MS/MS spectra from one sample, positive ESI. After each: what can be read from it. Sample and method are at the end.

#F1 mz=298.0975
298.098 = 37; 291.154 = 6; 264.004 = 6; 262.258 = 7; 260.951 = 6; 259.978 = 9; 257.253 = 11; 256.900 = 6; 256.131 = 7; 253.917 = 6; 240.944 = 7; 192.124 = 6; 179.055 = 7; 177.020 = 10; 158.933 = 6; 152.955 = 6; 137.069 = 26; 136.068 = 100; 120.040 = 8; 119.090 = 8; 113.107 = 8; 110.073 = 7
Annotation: Tentative composition C11H16N5O3S+. Estimated probability 0.66. Retention 62 s.
Peak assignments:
- 113.107 C6H13N2+
- 179.055 C7H7N4O2+
- 192.124 C9H14N5+
- 298.098 precursor

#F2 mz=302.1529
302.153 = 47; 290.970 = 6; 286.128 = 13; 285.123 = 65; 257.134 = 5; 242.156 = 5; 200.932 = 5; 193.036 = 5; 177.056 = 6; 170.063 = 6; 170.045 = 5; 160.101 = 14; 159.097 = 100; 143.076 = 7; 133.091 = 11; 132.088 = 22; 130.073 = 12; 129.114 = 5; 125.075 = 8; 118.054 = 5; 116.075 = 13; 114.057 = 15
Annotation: The ion is C16H20N3O3+. A better scan would help confirm this. Retention 140 s.

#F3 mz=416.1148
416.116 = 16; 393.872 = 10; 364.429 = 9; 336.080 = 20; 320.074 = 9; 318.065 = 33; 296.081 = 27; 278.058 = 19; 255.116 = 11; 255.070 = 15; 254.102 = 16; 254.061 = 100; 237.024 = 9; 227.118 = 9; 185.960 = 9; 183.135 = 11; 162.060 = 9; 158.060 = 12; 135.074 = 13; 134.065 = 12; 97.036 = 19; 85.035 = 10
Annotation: [M+H]+ of C16H21N3O8S; best candidate, uncertain: Cc1cc(NS(=O)(=O)c2ccc(NC3OC(CO)C(O)C(O)C3O)cc2)no1. A better scan would help confirm this. Estimated probability 0.65. Retention 122 s.
Possible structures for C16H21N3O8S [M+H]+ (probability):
- Cc1cc(NS(=O)(=O)c2ccc(NC3OC(CO)C(O)C(O)C3O)cc2)no1 65%
- none of these 35%
Peak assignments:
- 134.065 C5H12NOS+
- 158.060 C10H8NO+
- 185.960 C4N3O4S+
- 227.118 C14H15N2O+
- 254.102 C12H16NO5+
- 255.070 C12H15O4S+
- 255.116 C12H19N2O2S+
- 278.058 C12H12N3O3S+
- 296.081 C10H18NO7S+
- 318.065 C12H16NO7S+ loss of C4H6N2O
- 336.080 C14H14N3O7+ loss of C2H8OS
- 416.116 precursor

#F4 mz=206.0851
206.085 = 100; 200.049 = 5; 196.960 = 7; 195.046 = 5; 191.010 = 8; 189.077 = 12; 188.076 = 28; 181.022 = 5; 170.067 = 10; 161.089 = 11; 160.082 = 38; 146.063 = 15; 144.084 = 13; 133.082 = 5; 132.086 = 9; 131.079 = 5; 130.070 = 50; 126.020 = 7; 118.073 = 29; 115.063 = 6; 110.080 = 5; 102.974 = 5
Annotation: Tentative composition C8H16NO3S+. A better scan would help confirm this. Retention 153 s.

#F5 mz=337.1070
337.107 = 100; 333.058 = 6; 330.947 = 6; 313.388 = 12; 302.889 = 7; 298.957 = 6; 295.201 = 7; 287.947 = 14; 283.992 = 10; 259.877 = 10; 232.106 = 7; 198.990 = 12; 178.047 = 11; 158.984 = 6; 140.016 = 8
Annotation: Tentative composition C18H18NaO5+. Another ion of the same compound would help confirm this. Retention 106 s.

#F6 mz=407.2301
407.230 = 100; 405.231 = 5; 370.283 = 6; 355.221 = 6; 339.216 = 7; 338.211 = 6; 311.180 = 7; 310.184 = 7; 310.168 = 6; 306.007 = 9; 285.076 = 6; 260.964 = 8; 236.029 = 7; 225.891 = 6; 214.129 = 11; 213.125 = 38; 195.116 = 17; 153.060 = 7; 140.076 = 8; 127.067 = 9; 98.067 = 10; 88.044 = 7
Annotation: Tentative composition C20H31N4O5+. Retention 36 s.

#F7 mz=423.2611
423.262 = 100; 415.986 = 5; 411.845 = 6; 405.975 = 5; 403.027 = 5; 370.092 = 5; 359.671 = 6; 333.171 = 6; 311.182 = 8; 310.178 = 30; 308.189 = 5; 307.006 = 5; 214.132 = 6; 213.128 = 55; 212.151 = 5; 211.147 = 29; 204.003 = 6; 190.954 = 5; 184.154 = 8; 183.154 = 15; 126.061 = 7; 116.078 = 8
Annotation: Tentative composition C21H35N4O5+. Estimated probability 0.57. Retention 112 s.
Peak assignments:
- 211.147 C16H19+
- 213.128 C15H17O+
- 310.178 C15H24N3O4+
- 333.171 C19H25O5+ loss of C2H10N4
- 423.262 precursor

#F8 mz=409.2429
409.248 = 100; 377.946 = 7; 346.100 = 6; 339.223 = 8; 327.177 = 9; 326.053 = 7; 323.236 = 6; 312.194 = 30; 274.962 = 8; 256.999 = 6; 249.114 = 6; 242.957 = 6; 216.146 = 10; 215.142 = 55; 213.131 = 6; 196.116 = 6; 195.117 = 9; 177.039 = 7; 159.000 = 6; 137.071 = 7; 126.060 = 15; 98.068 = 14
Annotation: Likely formula C20H32N4O5 ([M+H]+, ion C20H33N4O5+). Class: Polypeptides. A better scan would help confirm this. Estimated probability 0.88. Retention 100 s.
Possible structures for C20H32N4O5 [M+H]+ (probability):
- CC(C)C(NC(=O)C1CCCN1C(=O)C1CCCN1C(=O)C1CCCN1)C(=O)O (in silico) 19%
- none of these 81%
Peak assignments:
- 137.071 C7H9N2O+
- 195.117 C15H15+
- 249.114 C14H17O4+
- 409.248 precursor

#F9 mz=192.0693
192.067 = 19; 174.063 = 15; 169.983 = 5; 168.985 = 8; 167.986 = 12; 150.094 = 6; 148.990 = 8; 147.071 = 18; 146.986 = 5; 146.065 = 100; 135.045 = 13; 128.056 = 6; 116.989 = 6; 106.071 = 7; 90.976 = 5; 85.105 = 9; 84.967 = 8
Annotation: Likely formula C7H13NO3S ([M+H]+, ion C7H14NO3S+). Class: Carboxylic acids and derivatives. Estimated probability 0.80. Retention 129 s.
Peak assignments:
- 146.065 C6H12NOS+ loss of CH2O2

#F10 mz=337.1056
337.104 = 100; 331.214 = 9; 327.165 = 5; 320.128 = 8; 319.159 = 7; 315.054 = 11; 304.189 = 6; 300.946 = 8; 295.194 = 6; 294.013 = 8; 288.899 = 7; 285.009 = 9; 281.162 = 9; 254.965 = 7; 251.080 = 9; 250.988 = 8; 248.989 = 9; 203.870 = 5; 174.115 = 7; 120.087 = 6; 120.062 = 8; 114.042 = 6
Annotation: Tentative composition C18H18NaO5+. Another ion of the same compound would help confirm this. Retention 36 s.

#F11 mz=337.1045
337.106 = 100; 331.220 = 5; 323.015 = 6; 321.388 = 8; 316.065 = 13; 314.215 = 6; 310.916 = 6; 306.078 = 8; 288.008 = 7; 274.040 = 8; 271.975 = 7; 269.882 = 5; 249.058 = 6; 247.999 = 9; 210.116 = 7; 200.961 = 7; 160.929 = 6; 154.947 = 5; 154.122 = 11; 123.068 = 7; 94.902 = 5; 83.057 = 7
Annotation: Tentative composition C18H18NaO5+. Another ion of the same compound would help confirm this. Retention 80 s.

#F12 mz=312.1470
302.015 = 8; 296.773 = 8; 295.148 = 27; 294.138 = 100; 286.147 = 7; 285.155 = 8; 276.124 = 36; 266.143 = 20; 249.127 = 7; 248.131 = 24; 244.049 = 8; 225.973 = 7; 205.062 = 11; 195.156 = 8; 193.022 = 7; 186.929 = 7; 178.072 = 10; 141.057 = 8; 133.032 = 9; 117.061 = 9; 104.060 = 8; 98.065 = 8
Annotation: Tentative composition C15H22NO6+. A better scan would help confirm this. Retention 54 s.

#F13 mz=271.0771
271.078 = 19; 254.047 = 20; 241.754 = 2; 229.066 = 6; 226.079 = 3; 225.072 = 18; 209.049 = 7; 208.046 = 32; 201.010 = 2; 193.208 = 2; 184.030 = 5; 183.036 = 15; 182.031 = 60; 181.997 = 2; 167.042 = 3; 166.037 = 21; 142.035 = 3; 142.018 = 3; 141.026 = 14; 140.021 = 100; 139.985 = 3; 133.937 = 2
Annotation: Tentative composition C11H15N2O4S+. A better scan would help confirm this. Estimated probability 0.66. Retention 34 s.
Possible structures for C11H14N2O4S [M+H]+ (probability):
- 3-(Cystein-S-yl)paracetamol, CC(=O)Nc1ccc(O)c(SCC(N)C(=O)O)c1 11%
- none of these 89%
Peak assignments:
- 254.047 C11H12NO4S+ loss of NH3
- 271.078 precursor

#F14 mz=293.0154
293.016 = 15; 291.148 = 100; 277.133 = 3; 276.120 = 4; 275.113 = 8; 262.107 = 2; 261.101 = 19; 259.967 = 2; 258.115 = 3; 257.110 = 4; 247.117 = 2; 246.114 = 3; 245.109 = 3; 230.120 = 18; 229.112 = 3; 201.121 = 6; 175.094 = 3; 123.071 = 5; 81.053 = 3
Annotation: Tentative composition C9H10N4NaO2S2+. A better scan would help confirm this. Some main peaks are unassigned, so the spectrum may be mixed. Retention 132 s.

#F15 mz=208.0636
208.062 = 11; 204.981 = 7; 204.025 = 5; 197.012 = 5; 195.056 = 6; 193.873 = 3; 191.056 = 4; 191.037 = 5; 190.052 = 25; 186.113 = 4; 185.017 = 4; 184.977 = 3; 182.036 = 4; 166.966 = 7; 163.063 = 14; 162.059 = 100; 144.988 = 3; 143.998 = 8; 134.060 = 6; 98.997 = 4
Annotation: Likely formula C7H13NO4S ([M+H]+, ion C7H14NO4S+). Class: Carboxylic acids and derivatives. A better scan would help confirm this. Estimated probability 0.83. Retention 92 s.
Peak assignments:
- 162.059 C6H12NO2S+ loss of CH2O2
- 191.037 C7H11O4S+ loss of NH3
- 208.062 precursor

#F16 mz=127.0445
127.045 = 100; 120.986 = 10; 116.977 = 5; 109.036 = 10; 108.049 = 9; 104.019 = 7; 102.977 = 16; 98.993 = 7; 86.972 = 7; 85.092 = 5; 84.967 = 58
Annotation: Likely inorganic or metal-containing ion. Estimated probability 0.80. Retention 70 s.

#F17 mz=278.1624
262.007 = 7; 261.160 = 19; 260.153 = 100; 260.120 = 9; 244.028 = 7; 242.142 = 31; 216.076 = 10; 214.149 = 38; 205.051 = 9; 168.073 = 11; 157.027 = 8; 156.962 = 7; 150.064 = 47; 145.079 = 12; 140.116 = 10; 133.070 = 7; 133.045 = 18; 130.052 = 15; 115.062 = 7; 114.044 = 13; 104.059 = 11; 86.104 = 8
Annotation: Tentative composition C12H24NO6+. A better scan would help confirm this. Some main peaks are unassigned, so the spectrum may be mixed. Retention 33 s.

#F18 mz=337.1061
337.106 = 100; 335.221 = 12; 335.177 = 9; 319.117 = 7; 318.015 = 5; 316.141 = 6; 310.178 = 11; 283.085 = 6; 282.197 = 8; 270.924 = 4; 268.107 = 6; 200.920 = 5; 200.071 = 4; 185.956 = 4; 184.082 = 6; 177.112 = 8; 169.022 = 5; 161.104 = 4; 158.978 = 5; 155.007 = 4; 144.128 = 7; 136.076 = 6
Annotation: Tentative composition C18H18NaO5+. Another ion of the same compound would help confirm this. Retention 143 s.

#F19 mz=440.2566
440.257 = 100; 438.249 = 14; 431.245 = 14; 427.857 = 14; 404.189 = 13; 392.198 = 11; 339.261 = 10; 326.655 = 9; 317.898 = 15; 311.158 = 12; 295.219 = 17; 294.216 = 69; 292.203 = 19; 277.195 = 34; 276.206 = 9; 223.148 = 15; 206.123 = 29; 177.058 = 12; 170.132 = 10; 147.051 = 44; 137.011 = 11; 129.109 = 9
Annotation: The ion is C25H34N3O4+. A better scan would help confirm this. Retention 152 s.

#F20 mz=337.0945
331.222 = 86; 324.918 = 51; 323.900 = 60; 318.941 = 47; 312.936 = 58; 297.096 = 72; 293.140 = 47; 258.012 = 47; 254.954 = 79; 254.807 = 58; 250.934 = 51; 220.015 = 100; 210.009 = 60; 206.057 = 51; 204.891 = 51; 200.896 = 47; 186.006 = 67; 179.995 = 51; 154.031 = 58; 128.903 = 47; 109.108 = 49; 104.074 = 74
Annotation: Tentative composition C16H18ClN2O4+. A better scan would help confirm this. Retention 76 s.

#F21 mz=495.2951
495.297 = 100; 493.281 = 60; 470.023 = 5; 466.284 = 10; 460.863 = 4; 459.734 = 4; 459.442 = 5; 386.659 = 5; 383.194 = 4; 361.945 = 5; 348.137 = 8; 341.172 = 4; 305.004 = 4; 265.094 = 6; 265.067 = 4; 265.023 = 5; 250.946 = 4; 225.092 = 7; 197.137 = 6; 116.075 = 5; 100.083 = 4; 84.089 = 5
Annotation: Tentative composition C28H39N4O4+. A better scan would help confirm this. Retention 141 s.

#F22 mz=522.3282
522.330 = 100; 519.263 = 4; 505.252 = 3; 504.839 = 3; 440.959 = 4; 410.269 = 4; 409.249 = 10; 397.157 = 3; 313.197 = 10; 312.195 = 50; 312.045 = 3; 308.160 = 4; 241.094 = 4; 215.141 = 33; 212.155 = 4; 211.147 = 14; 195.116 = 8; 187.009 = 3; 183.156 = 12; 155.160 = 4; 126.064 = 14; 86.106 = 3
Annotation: Likely formula C26H43N5O6 ([M+H]+, ion C26H44N5O6+). Class: Polypeptides. A better scan would help confirm this. Estimated probability 0.89. Retention 149 s.
Possible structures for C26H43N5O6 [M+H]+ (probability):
- CCC(C)C(N)C(=O)N1CCCC1C(=O)N1CCCC1C(=O)N1CCCC1C(=O)NC(C(=O)O)C(C)C (in silico) 7%
- CC(C)CC(N)C(=O)N1CCCC1C(=O)N1CCCC1C(=O)N1CCCC1C(=O)NC(C(=O)O)C(C)C (in silico) 6%
- none of these 87%
Peak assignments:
- 187.009 C4H3N4O5+
- 195.116 C15H15+
- 211.147 C16H19+
- 215.141 C10H19N2O3+
- 241.094 C9H13N4O4+
- 308.160 C15H22N3O4+
- 312.195 C20H26NO2+
- 409.249 C25H33N2O3+
- 522.330 precursor

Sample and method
Organism or sample type: Homo sapiens
Mass spectrometer: impact
Study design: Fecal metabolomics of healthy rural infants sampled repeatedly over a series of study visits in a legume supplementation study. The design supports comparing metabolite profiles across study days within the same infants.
Run details: clinical group: healthy; method: C18 reverse phase, ESI positive, Maxis Impact HD; extract: ethanol-water (9:1); time: day 6; material: feces
Study: Malawi Legume Study
Keywords: Stool, metabolomics
MassIVE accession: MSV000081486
